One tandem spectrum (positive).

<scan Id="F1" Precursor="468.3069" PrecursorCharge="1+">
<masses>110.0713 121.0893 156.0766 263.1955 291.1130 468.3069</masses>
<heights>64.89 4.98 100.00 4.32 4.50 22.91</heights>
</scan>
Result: The ion is C24H42N3O6+. Class: Carboxylic acids and derivatives. This scan alone may not settle the call. Confidence 0.94. Eluted at 3.6 min.
Peaks:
  468.3069 C24H42N3O6+ (precursor)
  156.0766 C6H10N3O2+
  110.0713 C5H8N3+

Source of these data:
Sample origin: Rattus
Acquired on: Q Exactive
Preparation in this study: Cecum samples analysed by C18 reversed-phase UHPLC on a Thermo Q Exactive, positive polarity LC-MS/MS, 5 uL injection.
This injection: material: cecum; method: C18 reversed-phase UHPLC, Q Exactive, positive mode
Data set: SEED - Rat Cecum
MassIVE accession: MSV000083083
